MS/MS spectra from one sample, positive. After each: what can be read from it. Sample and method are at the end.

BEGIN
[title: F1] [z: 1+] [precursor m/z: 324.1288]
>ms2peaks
192.077 | 37
145.050 | 100 "C6H9O4+"
127.039 | 36 "C6H7O3+"
117.055 | 20 "C5H9O3+"
99.044 | 99 "C5H7O2+"
85.029 | 32 "C4H5O2+"
84.081 | 22
83.049 | 29 "C5H7O+"
81.034 | 28 "C5H5O+"
69.034 | 52 "C4H5O+"
END
Tentative composition C12H22NO9+. tR 26 s.

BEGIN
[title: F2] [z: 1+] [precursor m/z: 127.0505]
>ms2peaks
127.050 | 100 "C5H7N2O2+ (precursor)"
110.024 | 28 "C5H4NO2+ (NH3 lost)"
109.040 | 7 "C5H5N2O+ (H2O lost)"
109.029 | 2
100.076 | 3
100.024 | 3
84.960 | 10
84.045 | 8 "C4H6NO+ (HNCO lost)"
82.065 | 4
81.070 | 4
END
Likely Thymine, Cc1cnc(O)nc1O (C5H6N2O2, [M+H]+). Class: Diazines. tR 31 s.
Candidates for C5H6N2O2 [M+H]+, with the chance of each: 85% Thymine, Cc1cnc(O)nc1O; 15% not listed

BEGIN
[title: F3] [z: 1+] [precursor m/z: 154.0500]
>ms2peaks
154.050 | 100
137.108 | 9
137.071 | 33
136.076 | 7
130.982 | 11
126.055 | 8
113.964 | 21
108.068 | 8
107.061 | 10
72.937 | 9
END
C7H8NO3+; most likely C7H7NO3 as [M+H]+. No structure assigned. tR 28 s.

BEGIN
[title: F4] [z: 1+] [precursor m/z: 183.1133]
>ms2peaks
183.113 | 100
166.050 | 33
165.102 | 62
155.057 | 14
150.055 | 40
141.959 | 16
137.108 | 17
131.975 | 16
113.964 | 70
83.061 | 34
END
Tentative composition C9H15N2O2+. Another ion of the same compound would help confirm this. tR 26 s.

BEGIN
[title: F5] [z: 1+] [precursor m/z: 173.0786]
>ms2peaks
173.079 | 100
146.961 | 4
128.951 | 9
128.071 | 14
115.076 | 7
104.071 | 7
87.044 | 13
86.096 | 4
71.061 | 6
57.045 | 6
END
Possibly a dimer of the ion at 87.044. Low-mass fragments fit 128.071 C6H10NO2+, 104.071 C4H10NO2+, 71.061 C3H7N2+, 57.045 C2H5N2+. tR 24 s.

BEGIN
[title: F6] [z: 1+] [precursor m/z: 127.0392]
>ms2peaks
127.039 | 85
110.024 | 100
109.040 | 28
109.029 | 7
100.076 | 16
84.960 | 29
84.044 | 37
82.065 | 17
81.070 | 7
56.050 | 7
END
Tentative composition C6H7O3+. This scan alone may not settle the call. tR 29 s.

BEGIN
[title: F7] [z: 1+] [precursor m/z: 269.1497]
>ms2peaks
269.150 | 100 "C13H21N2O4+ (precursor)"
211.108 | 4 "C10H15N2O3+ (C3H6O lost)"
169.097 | 16 "C8H13N2O2+"
153.041 | 7
101.060 | 7 "C5H9O2+"
84.081 | 4 "C5H10N+"
81.034 | 5 "C5H5O+"
70.065 | 3 "C4H8N+"
69.045 | 12 "C3H5N2+"
55.055 | 4 "C4H7+"
END
Tentative composition C13H21N2O4+. This scan alone may not settle the call. tR 33 s.

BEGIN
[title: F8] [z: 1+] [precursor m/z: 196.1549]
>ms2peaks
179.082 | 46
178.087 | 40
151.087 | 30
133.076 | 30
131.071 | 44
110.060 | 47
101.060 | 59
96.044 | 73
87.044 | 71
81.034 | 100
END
Unknown. tR 27 s.

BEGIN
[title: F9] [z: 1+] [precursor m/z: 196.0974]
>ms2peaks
196.097 | 100 "C10H14NO3+ (precursor)"
179.118 | 17
178.086 | 65 "C10H12NO2+ (H2O lost)"
151.087 | 15
150.092 | 22 "C9H12NO+ (CH2O2 lost)"
139.076 | 19 "C8H11O2+ (C2H3NO lost)"
110.060 | 18 "C6H8NO+ (C4H6O2 lost)"
97.076 | 63
96.044 | 20 "C5H6NO+"
81.034 | 26 "C5H5O+"
END
Tentative composition C10H14NO3+. tR 31 s.

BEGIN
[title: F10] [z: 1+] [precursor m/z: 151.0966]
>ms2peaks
151.096 | 4 "C6H15O4+ (precursor)"
128.020 | 8
110.035 | 4
100.024 | 4
90.063 | 4
89.060 | 100 "C4H9O2+ from *CCOCCO"
END
Likely Triethylene glycol, OCCOCCOCCO (C6H14O4, [M+H]+). tR 24 s.
Candidates for C6H14O4 [M+H]+, with the chance of each: 76% Triethylene glycol, OCCOCCOCCO; 24% not listed

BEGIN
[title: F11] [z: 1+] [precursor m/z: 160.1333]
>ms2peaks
160.133 | 100 "C8H18NO2+ (precursor)"
131.975 | 14
130.087 | 19 "C6H12NO2+ (C2H6 lost)"
114.128 | 11 "C7H16N+ (CH2O2 lost)"
113.964 | 48
101.060 | 41 "C5H9O2+ (C3H9N lost)"
97.065 | 8 "C6H9O+ (C2H9NO lost)"
72.937 | 8
60.081 | 24 "C3H10N+"
55.055 | 9 "C4H7+"
END
The ion is C8H18NO2+. tR 28 s.

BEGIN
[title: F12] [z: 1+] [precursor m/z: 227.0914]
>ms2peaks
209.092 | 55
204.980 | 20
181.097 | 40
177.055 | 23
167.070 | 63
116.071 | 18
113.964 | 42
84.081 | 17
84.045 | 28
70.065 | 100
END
Precursor loses C2H4O2 to 167.070. Low-mass fragments fit 116.071 C5H10NO2+, 84.081 C5H10N+, 84.045 C4H6NO+, 70.065 C4H8N+. tR 29 s.

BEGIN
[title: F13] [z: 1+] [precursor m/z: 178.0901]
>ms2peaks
178.086 | 3
161.071 | 4
134.097 | 5
101.079 | 6
100.076 | 100 "C5H10NO+ (C2H6OS lost)"
END
Tentative composition C7H16NO2S+. This scan alone may not settle the call. tR 32 s.

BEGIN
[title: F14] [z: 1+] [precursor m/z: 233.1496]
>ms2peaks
233.149 | 15 "C10H21N2O4+ (precursor)"
215.139 | 7 "C10H19N2O3+ (H2O lost)"
193.930 | 5
187.145 | 27 "C9H19N2O2+ (CH2O2 lost)"
132.102 | 35 "C6H14NO2+"
101.071 | 6 "C4H9N2O+"
86.097 | 29 "C5H12N+"
74.060 | 100 "C3H8NO+"
58.066 | 5 "C3H8N+"
56.050 | 7 "C3H6N+"
END
C10H21N2O4+; most likely C10H20N2O4 as [M+H]+. No structure assigned. Class: Carboxylic acids and derivatives. tR 33 s.
Candidates for C10H20N2O4 [M+H]+, with the chance of each: 30% Threonylleucine, CC(C)CC(NC(=O)C(N)C(C)O)C(=O)O; 10% Thr-Ile, CCC(C)C(NC(=O)C(N)C(C)O)C(=O)O; 60% not listed

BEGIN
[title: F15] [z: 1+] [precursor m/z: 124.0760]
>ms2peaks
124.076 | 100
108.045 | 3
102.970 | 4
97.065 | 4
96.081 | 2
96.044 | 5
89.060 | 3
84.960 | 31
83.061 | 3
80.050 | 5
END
The ion is C7H10NO+. This scan alone may not settle the call. tR 24 s.

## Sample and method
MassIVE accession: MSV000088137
